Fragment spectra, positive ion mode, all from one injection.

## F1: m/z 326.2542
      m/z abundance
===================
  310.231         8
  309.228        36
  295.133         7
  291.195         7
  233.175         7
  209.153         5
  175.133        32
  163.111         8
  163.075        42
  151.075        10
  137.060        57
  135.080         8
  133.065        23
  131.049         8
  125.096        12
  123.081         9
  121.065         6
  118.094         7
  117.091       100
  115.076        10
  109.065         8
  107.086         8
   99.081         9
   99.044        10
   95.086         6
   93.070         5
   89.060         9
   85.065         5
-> Likely formula C15H32O6 ([M+NH4]+, ion C15H36NO6+). RT = 173 s.
Peaks: 309.228 = C15H33O6+ (loss of NH3); 233.175 = C12H25O4+ (loss of C3H11NO2); 209.153 = C13H21O2+ (loss of C2H15NO4); 175.133 = C9H19O3+ (loss of C6H17NO3); 163.111 = C11H15O+ (loss of C4H21NO5); 151.075 = C9H11O2+ (loss of C6H25NO4); 137.060 = C8H9O2+ (loss of C7H27NO4); 135.080 = C9H11O+ (loss of C6H25NO5); 133.065 = C9H9O+ (loss of C6H27NO5); 125.096 = C8H13O+; 123.081 = C8H11O+; 121.065 = C8H9O+; 117.091 = C6H13O2+; 115.076 = C6H11O2+; 109.065 = C7H9O+; 107.086 = C8H11+; 99.081 = C6H11O+; 99.044 = C5H7O2+; 95.086 = C7H11+; 93.070 = C7H9+; 89.060 = C4H9O2+; 85.065 = C5H9O+
Ranked candidates for C15H32O6 [M+NH4]+: OCCCOCCCOCCCOCCCOCCCO 0.24; PPG (5), CC(O)COC(C)COC(C)COC(C)COC(C)CO 0.07; other 0.69

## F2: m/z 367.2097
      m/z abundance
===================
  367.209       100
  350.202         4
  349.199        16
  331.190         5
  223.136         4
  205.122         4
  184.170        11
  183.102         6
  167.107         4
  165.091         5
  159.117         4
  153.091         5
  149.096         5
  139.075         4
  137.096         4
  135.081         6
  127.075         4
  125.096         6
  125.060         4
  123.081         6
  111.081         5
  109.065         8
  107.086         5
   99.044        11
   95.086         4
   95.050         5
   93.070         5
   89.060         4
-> Likely formula C18H32O6 ([M+Na]+, ion C18H32NaO6+). This scan alone may not settle the call. RT = 173 s.
Peaks: 367.209 = precursor; 349.199 = C18H30NaO5+ (loss of H2O); 183.102 = C10H15O3+ (loss of C8H17NaO3); 167.107 = C10H15O2+; 165.091 = C10H13O2+; 159.117 = C12H15+; 153.091 = C9H13O2+; 149.096 = C10H13O+; 139.075 = C8H11O2+; 137.096 = C9H13O+; 135.081 = C9H11O+; 127.075 = C7H11O2+; 125.096 = C8H13O+; 125.060 = C7H9O2+; 123.081 = C8H11O+; 111.081 = C7H11O+; 109.065 = C7H9O+; 107.086 = C8H11+; 99.044 = C5H7O2+; 95.086 = C7H11+; 95.050 = C6H7O+; 93.070 = C7H9+; 89.060 = C4H9O2+
Ranked candidates for C18H32O6 [M+Na]+: delta14-9-PhytoF, CCC(O)C=CC(O)C1CC(O)C(CCCCCCCC(=O)O)O1 0.07; delta10-13-PhytoF, CCC1OC(C(O)C=CC(O)CCCCCCCC(=O)O)CC1O 0.03; FA 18:2+4O, CCC(O)C1CC(O)C(C=CC(O)CCCCCCCC(=O)O)O1 0.03; other 0.87

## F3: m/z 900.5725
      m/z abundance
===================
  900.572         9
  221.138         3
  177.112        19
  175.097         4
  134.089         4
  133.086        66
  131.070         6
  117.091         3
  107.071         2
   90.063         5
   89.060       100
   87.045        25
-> Best ion formula, uncertain: C40H86NO20+. RT = 170 s.
Peaks: 900.572 = precursor; 177.112 = C8H17O4+; 175.097 = C8H15O4+; 131.070 = C6H11O3+; 89.060 = C4H9O2+; 87.045 = C4H7O2+

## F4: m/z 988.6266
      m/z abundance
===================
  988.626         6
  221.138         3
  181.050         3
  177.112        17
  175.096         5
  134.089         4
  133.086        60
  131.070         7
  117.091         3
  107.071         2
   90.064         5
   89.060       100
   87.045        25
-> Best ion formula, uncertain: C44H94NO22+. RT = 175 s.
Peaks: 988.626 = precursor; 177.112 = C8H17O4+; 175.096 = C8H15O4+; 131.070 = C6H11O3+; 89.060 = C4H9O2+; 87.045 = C4H7O2+
Ranked candidates for C44H90O22 [M+NH4]+: OCCOCCOCCOCCOCCOCCOCCOCCOCCOCCOCCCCOCCOCCOCCOCCOCCOCCOCCOCCOCCOCCO 0.08; CCOCCOCCOCCOCCOCCOCCOCCOCCOCCOCCOCCOCCOCCOCCOCCOCCOCCOCCOCCOCCOCCO (in silico) 0.08; other 0.84

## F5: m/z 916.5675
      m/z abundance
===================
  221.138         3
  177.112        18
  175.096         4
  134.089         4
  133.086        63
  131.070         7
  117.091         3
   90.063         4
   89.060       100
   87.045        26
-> [M+NH4]+ of C40H82O21, probably OCCOCCOCCOCCOCCOCCOCCOCCOCCOCCOCCOCCOCCOCCOCCOCCOCCOCCOCCOCCO. Likely class: Organooxygen compounds. RT = 172 s.
Peaks: 177.112 = C8H17O4+ (*CCOCCOCCOCCO); 175.096 = C8H15O4+; 131.070 = C6H11O3+; 89.060 = C4H9O2+ (*CCOCCO); 87.045 = C4H7O2+
Ranked candidates for C40H82O21 [M+NH4]+: OCCOCCOCCOCCOCCOCCOCCOCCOCCOCCOCCOCCOCCOCCOCCOCCOCCOCCOCCOCCO 0.77; other 0.23

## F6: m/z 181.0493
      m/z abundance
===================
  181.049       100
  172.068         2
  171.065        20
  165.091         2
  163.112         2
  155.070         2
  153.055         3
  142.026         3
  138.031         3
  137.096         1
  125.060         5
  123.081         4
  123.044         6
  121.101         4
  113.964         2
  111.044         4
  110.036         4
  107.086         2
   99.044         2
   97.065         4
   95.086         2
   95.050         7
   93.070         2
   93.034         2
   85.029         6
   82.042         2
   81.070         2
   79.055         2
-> [M+H-H2O]+ of C9H10O5; best candidate, uncertain: Syringic acid, COc1cc(C(=O)O)cc(OC)c1O. RT = 173 s.
Peaks: 181.049 = precursor; 153.055 = C8H9O3+ (loss of CO); 142.026 = C6H6O4+•; 138.031 = C7H6O3+•; 125.060 = C7H9O2+ (loss of C2O2); 123.044 = C7H7O2+ (loss of C2H2O2); 111.044 = C6H7O2+ (loss of C3H2O2); 110.036 = C6H6O2+•; 99.044 = C5H7O2+ (loss of C4H2O2); 97.065 = C6H9O+ (loss of C3O3); 95.050 = C6H7O+ (loss of C3H2O3); 93.070 = C7H9+ (loss of C2O4); 93.034 = C6H5O+ (loss of C3H4O3); 85.029 = C4H5O2+ (loss of C5H4O2); 81.070 = C6H9+ (loss of C3O4); 79.055 = C6H7+ (loss of C3H2O4)
Ranked candidates for C9H10O5 [M+H-H2O]+: Syringic acid, COc1cc(C(=O)O)cc(OC)c1O 0.56; 3-Hydroxy-4,5-dimethoxybenzoic acid, COc1cc(C(=O)O)cc(O)c1OC 0.04; other 0.40

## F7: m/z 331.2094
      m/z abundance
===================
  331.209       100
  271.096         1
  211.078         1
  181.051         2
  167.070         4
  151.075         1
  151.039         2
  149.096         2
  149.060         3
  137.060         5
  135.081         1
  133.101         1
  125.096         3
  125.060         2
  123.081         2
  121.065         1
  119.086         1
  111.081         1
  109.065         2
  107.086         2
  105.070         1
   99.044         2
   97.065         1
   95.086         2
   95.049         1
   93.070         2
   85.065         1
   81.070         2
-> Likely formula C15H32O6 ([M+Na]+, ion C15H32NaO6+). Another ion of the same compound would help confirm this. RT = 178 s.
Peaks: 331.209 = precursor; 151.075 = C9H11O2+ (loss of C6H21NaO4); 149.096 = C10H13O+ (loss of C5H19NaO5); 137.060 = C8H9O2+ (loss of C7H23NaO4); 135.081 = C9H11O+ (loss of C6H21NaO5); 125.096 = C8H13O+; 125.060 = C7H9O2+; 123.081 = C8H11O+; 121.065 = C8H9O+; 119.086 = C9H11+; 111.081 = C7H11O+; 109.065 = C7H9O+; 107.086 = C8H11+; 105.070 = C8H9+; 99.044 = C5H7O2+; 97.065 = C6H9O+; 95.086 = C7H11+; 95.049 = C6H7O+; 93.070 = C7H9+; 85.065 = C5H9O+; 81.070 = C6H9+

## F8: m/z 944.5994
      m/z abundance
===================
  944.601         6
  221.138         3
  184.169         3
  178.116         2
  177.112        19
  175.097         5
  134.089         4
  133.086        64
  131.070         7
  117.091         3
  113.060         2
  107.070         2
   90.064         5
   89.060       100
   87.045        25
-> Best ion formula, uncertain: C42H90NO21+. RT = 173 s.
Peaks: 944.601 = precursor; 177.112 = C8H17O4+; 175.097 = C8H15O4+; 131.070 = C6H11O3+; 89.060 = C4H9O2+; 87.045 = C4H7O2+

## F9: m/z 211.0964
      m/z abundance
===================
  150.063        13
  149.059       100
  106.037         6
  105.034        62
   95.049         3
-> [M+H]+ of C11H14O4, probably 2-(2-Hydroxyethoxy)ethyl benzoate, O=C(OCCOCCO)c1ccccc1. Likely class: Benzene and substituted derivatives. RT = 176 s.
Peaks: 149.059 = C9H9O2+ (*CCOC(=O)c1ccccc1); 105.034 = C7H5O+ benzoyl
Ranked candidates for C11H14O4 [M+H]+: 2-(2-Hydroxyethoxy)ethyl benzoate, O=C(OCCOCCO)c1ccccc1 0.76; other 0.24

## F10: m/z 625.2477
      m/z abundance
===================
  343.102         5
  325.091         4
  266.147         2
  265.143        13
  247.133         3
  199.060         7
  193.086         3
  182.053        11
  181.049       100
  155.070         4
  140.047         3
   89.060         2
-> [M+H]+ of C30H40O14; a weak lead is COc1cc(C(=O)OCC2OC(OC3CC4(C)COC(C)(C3)C4(O)C=CC(C)=CC(=O)O)C(O)C(O)C2O)cc(OC)c1O or something close to it. Likely class: Tannins. RT = 178 s.
Peaks: 343.102 = C15H19O9+; 265.143 = C15H21O4+; 199.060 = C9H11O5+; 181.049 = C9H9O4+; 155.070 = C8H11O3+
Ranked candidates for C30H40O14 [M+H]+: COc1cc(C(=O)OCC2OC(OC3CC4(C)COC(C)(C3)C4(O)C=CC(C)=CC(=O)O)C(O)C(O)C2O)cc(OC)c1O 0.64; other 0.36

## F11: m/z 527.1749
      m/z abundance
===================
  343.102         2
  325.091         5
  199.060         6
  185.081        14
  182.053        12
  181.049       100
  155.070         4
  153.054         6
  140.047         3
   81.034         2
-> [M+H]+ of C24H30O13; a weak lead is COc1cc(C(=O)OCC2OC(Oc3cc(OC)c(OC)c(OC)c3)C(O)C(O)C2O)cc(OC)c1O or something close to it. Likely class: Tannins. RT = 174 s.
Peaks: 325.091 = C15H17O8+; 199.060 = C9H11O5+; 185.081 = C9H13O4+; 181.049 = C9H9O4+; 155.070 = C8H11O3+; 153.054 = C8H9O3+
Ranked candidates for C24H30O13 [M+H]+: COc1cc(C(=O)OCC2OC(Oc3cc(OC)c(OC)c(OC)c3)C(O)C(O)C2O)cc(OC)c1O 0.12; COc1cc(OC)c(OC2OC(COC(=O)c3cc(OC)c(O)c(OC)c3)C(O)C(O)C2O)c(OC)c1 (in silico) 0.04; other 0.84

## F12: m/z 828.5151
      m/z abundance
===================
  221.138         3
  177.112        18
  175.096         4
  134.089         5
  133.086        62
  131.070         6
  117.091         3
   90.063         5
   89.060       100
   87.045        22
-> [M+NH4]+ of C36H74O19, probably OCCOCCOCCOCCOCCOCCOCCOCCOCCOCCOCCOCCOCCOCCOCCOCCOCCOCCO. Likely class: Organooxygen compounds. RT = 166 s.
Peaks: 177.112 = C8H17O4+ (*CCOCCOCCOCCO); 175.096 = C8H15O4+; 131.070 = C6H11O3+; 89.060 = C4H9O2+ (*CCOCCO); 87.045 = C4H7O2+
Ranked candidates for C36H74O19 [M+NH4]+: OCCOCCOCCOCCOCCOCCOCCOCCOCCOCCOCCOCCOCCOCCOCCOCCOCCOCCO 0.70; other 0.30

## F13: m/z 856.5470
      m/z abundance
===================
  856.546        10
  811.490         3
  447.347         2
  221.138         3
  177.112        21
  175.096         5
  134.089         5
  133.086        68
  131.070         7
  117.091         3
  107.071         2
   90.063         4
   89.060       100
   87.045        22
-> Best ion formula, uncertain: C38H82NO19+. Likely class: Organooxygen compounds. RT = 167 s.
Peaks: 856.546 = precursor; 177.112 = C8H17O4+; 175.096 = C8H15O4+; 131.070 = C6H11O3+; 89.060 = C4H9O2+; 87.045 = C4H7O2+
Ranked candidates for C38H78O19 [M+NH4]+: CCC(CO)(COCCOCCOCCOCCOCCOCCOCCOCCO)COCCOCCOCCOCCOCCOCCOCCOCCO (in silico) 0.08; OCCOCCOCCOCCOCCOCCOCCOCCOCCCCOCCOCCOCCOCCOCCOCCOCCOCCOCCO 0.04; other 0.88

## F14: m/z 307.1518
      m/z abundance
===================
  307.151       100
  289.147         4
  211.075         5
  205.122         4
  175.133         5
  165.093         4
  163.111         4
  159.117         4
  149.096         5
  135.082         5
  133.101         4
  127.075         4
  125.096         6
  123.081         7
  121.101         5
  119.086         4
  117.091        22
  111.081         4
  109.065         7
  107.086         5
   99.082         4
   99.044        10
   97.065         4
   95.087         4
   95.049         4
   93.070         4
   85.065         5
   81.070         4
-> Likely formula C15H24O5 ([M+Na]+, ion C15H24NaO5+). This scan alone may not settle the call. RT = 169 s.
Peaks: 307.151 = precursor; 205.122 = C13H17O2+ (loss of C2H7NaO3); 175.133 = C9H19O3+ (loss of C6H5NaO2); 163.111 = C11H15O+ (loss of C4H9NaO4); 159.117 = C12H15+ (loss of C3H9NaO5); 149.096 = C10H13O+ (loss of C5H11NaO4); 127.075 = C7H11O2+ (loss of C8H13NaO3); 125.096 = C8H13O+ (loss of C7H11NaO4); 123.081 = C8H11O+ (loss of C7H13NaO4); 121.101 = C9H13+ (loss of C6H11NaO5); 119.086 = C9H11+ (loss of C6H13NaO5); 117.091 = C6H13O2+ (loss of C9H11NaO3); 111.081 = C7H11O+ (loss of C8H13NaO4); 109.065 = C7H9O+ (loss of C8H15NaO4); 107.086 = C8H11+; 99.044 = C5H7O2+; 97.065 = C6H9O+; 95.049 = C6H7O+; 93.070 = C7H9+; 85.065 = C5H9O+; 81.070 = C6H9+

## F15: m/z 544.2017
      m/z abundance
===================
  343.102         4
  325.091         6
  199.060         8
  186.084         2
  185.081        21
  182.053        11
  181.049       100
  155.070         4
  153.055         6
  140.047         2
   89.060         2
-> [M+NH4]+ of C24H30O13; a weak lead is COc1cc(C(=O)OCC2OC(Oc3cc(OC)c(OC)c(OC)c3)C(O)C(O)C2O)cc(OC)c1O or something close to it. Likely class: Tannins. RT = 175 s.
Peaks: 343.102 = C15H19O9+; 325.091 = C15H17O8+; 199.060 = C9H11O5+; 185.081 = C9H13O4+; 181.049 = C9H9O4+; 153.055 = C8H9O3+
Ranked candidates for C24H30O13 [M+NH4]+: COc1cc(C(=O)OCC2OC(Oc3cc(OC)c(OC)c(OC)c3)C(O)C(O)C2O)cc(OC)c1O 0.38; other 0.62

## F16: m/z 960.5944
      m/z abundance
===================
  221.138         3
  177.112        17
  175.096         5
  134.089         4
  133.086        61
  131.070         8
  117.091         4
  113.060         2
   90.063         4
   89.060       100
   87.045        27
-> [M+NH4]+ of C42H86O22, probably OCCOCCOCCOCCOCCOCCOCCOCCOCCOCCOCCOCCOCCOCCOCCOCCOCCOCCOCCOCCOCCO. Likely class: Organooxygen compounds. RT = 175 s.
Peaks: 177.112 = C8H17O4+ (*CCOCCOCCOCCO); 175.096 = C8H15O4+; 131.070 = C6H11O3+; 89.060 = C4H9O2+ (*CCOCCO); 87.045 = C4H7O2+
Ranked candidates for C42H86O22 [M+NH4]+: OCCOCCOCCOCCOCCOCCOCCOCCOCCOCCOCCOCCOCCOCCOCCOCCOCCOCCOCCOCCOCCO 0.77; other 0.23

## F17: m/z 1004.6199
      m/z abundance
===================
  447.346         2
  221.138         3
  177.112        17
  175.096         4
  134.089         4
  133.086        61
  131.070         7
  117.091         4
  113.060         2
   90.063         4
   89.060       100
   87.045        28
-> [M+NH4]+ of C44H90O23, probably OCCOCCOCCOCCOCCOCCOCCOCCOCCOCCOCCOCCOCCOCCOCCOCCOCCOCCOCCOCCOCCOCCO. RT = 177 s.
Peaks: 177.112 = C8H17O4+ (*CCOCCOCCOCCO); 175.096 = C8H15O4+; 131.070 = C6H11O3+; 89.060 = C4H9O2+ (*CCOCCO); 87.045 = C4H7O2+
Ranked candidates for C44H90O23 [M+NH4]+: OCCOCCOCCOCCOCCOCCOCCOCCOCCOCCOCCOCCOCCOCCOCCOCCOCCOCCOCCOCCOCCOCCO 0.75; other 0.25

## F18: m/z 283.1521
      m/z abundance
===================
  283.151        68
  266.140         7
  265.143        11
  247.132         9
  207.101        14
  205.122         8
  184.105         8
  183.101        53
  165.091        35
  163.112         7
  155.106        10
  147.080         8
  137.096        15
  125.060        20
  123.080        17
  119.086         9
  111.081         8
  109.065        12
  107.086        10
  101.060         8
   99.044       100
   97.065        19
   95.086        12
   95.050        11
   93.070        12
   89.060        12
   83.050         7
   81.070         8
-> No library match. Formula: undetermined. Mass differences fit H2O to 265.143. Small ions: 125.060 C7H9O2+, 123.080 C8H11O+, 119.086 C9H11+, 111.081 C7H11O+, 107.086 C8H11+, 101.060 C5H9O2+, 99.044 C5H7O2+, 97.065 C6H9O+, 95.086 C7H11+, 93.070 C7H9+, 89.060 C4H9O2+, 83.050 C5H7O+, 81.070 C6H9+. RT = 166 s

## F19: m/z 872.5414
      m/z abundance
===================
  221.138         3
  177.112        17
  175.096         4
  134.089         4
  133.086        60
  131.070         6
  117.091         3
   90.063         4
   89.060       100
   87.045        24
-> [M+NH4]+ of C38H78O20, probably OCCOCCOCCOCCOCCOCCOCCOCCOCCOCCOCCOCCOCCOCCOCCOCCOCCOCCOCCO. RT = 169 s.
Peaks: 177.112 = C8H17O4+ (*CCOCCOCCOCCO); 175.096 = C8H15O4+; 131.070 = C6H11O3+; 89.060 = C4H9O2+ (*CCOCCO); 87.045 = C4H7O2+
Ranked candidates for C38H78O20 [M+NH4]+: OCCOCCOCCOCCOCCOCCOCCOCCOCCOCCOCCOCCOCCOCCOCCOCCOCCOCCOCCO 0.73; other 0.27

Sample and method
Source given for the study: drinking fountain
Mass spectrometer: Q Exactive
Preparation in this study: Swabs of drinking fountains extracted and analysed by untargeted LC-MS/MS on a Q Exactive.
Setting: public drinking fountain
Material: drinking fountain swab
Title: Wide MS Course Human Habitat Group 5
MassIVE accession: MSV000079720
